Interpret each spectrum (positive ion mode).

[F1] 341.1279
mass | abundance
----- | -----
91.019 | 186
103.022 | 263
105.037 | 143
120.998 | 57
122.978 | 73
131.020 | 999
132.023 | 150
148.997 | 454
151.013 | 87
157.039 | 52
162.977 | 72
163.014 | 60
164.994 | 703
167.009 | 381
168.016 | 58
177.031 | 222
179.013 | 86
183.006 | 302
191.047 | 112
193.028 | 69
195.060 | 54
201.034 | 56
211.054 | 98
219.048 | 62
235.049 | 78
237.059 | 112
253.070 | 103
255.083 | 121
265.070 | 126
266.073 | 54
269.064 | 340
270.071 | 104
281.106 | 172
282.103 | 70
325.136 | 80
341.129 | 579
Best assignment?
Precursor loses C2H4O2 to 281.106. Retention time: 4.3 min.

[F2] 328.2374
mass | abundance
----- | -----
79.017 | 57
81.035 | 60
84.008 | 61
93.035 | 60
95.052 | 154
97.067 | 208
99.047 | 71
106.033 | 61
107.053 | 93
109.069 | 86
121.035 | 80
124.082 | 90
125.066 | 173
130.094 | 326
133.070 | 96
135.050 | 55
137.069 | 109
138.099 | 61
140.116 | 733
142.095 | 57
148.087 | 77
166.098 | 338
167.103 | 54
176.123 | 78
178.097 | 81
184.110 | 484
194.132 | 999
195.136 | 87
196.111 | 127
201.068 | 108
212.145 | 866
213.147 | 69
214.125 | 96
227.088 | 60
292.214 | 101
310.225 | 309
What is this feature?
Precursor loses H2O to 310.225. Low-mass fragments fit 166.098 C8H12N3O+, 148.087 C8H10N3+, 84.008 C3H2NO2+. Retention time: 3.6 min.

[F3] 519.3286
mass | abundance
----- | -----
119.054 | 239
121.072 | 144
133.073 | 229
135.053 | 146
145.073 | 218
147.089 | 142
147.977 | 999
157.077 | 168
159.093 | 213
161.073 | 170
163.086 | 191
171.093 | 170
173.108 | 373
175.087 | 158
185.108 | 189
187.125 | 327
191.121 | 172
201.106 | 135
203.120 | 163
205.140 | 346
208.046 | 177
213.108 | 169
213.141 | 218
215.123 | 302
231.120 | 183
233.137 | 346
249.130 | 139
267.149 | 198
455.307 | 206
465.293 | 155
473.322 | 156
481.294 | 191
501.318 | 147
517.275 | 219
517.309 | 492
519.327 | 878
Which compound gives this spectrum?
Precursor loses H2O to 501.318, CH2O2 to 473.322. Retention time: 3.7 min.

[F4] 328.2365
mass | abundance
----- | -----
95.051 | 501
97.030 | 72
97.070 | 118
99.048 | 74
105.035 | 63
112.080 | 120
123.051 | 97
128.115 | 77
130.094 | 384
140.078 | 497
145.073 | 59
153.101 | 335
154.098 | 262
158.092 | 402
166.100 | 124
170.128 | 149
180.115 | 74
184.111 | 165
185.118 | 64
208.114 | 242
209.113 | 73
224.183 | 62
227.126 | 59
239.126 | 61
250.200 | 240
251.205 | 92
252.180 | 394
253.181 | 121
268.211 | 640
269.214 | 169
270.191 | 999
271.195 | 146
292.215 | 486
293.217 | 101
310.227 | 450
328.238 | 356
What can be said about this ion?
Precursor loses 2 H2O to 292.215. Low-mass fragments fit 170.128 C8H16N3O+, 154.098 C7H12N3O+. Retention time: 3.3 min.

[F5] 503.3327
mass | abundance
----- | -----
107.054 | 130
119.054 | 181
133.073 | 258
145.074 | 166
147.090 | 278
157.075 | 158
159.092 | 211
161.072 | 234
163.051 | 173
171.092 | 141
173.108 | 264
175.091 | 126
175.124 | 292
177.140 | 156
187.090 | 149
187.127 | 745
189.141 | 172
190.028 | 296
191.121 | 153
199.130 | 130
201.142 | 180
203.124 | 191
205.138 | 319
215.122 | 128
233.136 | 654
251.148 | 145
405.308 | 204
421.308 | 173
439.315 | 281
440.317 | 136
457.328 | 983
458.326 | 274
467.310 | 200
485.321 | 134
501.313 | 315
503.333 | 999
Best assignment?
Precursor loses H2O to 485.321, 2 H2O to 467.310, CH2O2 + H2O to 439.315. Low-mass fragments fit 159.092 C10H11N2+. Often a marker: 159.092 (tryptophan immonium); isomers are possible. Retention time: 4.2 min.

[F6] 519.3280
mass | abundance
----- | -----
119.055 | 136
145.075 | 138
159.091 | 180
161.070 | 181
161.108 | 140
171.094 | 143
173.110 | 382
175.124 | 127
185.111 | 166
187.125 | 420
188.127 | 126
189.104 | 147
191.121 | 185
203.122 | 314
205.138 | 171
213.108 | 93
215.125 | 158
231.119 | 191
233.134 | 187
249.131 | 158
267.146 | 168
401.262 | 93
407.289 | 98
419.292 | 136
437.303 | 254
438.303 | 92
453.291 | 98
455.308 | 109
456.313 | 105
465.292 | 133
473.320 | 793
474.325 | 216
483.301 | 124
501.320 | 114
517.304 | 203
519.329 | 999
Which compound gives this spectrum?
Precursor loses CH2O2 to 473.320. Low-mass fragments fit 161.108 C10H13N2+. Retention time: 3.6 min.

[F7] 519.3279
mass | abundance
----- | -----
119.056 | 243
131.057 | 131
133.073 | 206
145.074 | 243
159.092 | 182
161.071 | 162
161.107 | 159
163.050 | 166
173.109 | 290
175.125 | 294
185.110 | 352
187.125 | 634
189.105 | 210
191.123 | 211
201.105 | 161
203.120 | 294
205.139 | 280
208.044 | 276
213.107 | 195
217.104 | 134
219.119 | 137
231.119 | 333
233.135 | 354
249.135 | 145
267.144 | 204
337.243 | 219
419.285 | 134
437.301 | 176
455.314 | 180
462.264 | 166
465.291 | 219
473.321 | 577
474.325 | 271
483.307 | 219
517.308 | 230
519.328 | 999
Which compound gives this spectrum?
Precursor loses CH2O2 to 473.321. Low-mass fragments fit 161.107 C10H13N2+, 161.071 C9H9N2O+. Retention time: 3.7 min.

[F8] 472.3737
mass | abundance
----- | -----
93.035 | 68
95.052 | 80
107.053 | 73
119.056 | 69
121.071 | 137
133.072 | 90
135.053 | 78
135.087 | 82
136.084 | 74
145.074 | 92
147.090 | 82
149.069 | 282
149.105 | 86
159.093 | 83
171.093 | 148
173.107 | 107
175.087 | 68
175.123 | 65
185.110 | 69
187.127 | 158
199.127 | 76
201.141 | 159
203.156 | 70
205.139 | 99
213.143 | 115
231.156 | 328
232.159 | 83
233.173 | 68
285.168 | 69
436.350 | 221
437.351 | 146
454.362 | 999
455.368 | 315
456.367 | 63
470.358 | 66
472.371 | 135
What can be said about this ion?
Precursor loses H2O to 454.362. Low-mass fragments fit 173.107 C11H13N2+. Retention time: 4.1 min.

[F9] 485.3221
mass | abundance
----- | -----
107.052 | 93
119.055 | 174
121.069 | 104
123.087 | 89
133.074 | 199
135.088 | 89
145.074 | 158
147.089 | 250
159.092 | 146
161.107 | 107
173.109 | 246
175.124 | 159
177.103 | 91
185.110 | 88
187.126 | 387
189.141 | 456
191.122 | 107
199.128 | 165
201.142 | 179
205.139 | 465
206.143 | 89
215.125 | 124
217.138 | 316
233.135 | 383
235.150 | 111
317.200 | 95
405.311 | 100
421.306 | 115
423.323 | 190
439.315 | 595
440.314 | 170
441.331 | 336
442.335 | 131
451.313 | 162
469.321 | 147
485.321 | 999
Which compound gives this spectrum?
Precursor loses CO2 to 441.331, CH2O2 to 439.315, CH2O2 + H2O to 421.306. Low-mass fragments fit 159.092 C10H11N2+. Often a marker: 159.092 (tryptophan immonium); isomers are possible. Retention time: 4.6 min.

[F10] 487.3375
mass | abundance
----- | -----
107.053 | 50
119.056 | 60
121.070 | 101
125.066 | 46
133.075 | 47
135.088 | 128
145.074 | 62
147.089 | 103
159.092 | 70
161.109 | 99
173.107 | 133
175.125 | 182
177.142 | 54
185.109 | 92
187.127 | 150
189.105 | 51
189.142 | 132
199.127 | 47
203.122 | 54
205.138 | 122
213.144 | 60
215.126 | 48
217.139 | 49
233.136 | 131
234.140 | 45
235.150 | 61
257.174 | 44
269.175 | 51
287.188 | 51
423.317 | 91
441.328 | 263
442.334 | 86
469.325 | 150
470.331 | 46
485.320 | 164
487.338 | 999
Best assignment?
Precursor loses H2O to 469.325. Low-mass fragments fit 173.107 C11H13N2+, 159.092 C10H11N2+. Often a marker: 159.092 (tryptophan immonium); isomers are possible. Retention time: 4.4 min.

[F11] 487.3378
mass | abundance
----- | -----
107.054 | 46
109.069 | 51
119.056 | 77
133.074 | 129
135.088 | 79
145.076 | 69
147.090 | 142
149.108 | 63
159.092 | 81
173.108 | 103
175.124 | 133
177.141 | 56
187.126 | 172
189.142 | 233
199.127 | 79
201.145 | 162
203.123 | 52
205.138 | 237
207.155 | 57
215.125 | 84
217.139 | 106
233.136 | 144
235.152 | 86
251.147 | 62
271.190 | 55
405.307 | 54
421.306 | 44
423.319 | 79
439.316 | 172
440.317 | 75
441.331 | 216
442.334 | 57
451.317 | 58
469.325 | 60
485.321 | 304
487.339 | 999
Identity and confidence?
Precursor loses 2 H2O to 451.317, CH2O2 to 441.331. Low-mass fragments fit 145.076 C9H9N2+. Retention time: 4.6 min.

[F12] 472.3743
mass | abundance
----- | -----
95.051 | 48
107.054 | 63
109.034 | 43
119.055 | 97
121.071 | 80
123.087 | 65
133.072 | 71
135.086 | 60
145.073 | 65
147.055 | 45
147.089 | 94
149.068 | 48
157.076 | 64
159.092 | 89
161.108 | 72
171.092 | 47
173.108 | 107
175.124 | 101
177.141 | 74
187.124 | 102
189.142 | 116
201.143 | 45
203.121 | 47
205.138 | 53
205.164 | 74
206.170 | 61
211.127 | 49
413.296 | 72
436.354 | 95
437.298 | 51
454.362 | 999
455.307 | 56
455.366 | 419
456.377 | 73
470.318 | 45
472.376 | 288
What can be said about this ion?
Precursor loses H2O to 454.362. Low-mass fragments fit 159.092 C10H11N2+, 157.076 C10H9N2+. Retention time: 4.1 min.

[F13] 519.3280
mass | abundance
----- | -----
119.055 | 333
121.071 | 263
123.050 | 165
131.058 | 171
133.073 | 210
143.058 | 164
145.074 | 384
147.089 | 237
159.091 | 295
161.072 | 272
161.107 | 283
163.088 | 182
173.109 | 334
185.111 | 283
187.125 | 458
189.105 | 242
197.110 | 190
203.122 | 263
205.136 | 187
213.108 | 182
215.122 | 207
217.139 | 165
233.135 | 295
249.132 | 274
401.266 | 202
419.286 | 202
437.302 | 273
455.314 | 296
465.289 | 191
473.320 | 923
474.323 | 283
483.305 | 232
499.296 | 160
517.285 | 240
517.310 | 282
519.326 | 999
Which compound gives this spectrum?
Precursor loses 2 H2O to 483.305, CH2O2 to 473.320. Low-mass fragments fit 161.107 C10H13N2+. Retention time: 3.8 min.

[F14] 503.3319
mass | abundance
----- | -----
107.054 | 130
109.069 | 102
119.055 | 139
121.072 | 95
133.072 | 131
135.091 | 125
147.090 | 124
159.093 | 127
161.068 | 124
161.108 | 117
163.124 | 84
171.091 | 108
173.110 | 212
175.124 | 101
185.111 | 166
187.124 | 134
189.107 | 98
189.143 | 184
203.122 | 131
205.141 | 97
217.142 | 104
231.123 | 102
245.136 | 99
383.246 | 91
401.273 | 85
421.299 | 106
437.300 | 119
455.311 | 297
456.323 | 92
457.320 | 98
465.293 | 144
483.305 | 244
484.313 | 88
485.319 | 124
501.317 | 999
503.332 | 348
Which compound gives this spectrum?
Precursor loses H2O to 485.319. Low-mass fragments fit 171.091 C11H11N2+. Retention time: 4.0 min.

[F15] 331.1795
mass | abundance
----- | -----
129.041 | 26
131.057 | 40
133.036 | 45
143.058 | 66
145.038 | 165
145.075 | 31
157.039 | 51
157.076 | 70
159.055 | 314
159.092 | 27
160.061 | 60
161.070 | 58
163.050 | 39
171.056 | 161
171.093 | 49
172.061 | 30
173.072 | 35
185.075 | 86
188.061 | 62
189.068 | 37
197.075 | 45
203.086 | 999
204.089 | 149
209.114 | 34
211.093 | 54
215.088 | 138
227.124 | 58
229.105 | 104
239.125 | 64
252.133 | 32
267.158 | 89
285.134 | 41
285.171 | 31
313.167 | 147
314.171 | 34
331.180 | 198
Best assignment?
Precursor loses H2O to 313.167. Low-mass fragments fit 159.055 C9H7N2O+, 157.076 C10H9N2+. Retention time: 4.0 min.

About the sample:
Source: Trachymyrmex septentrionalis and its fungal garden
Mass spectrometer: impact HD
Run details: extract: dichloromethane:methanol 2:1; material: fungus garden; latitude and longitude as deposited: 39.87 N, 74.53 W
Data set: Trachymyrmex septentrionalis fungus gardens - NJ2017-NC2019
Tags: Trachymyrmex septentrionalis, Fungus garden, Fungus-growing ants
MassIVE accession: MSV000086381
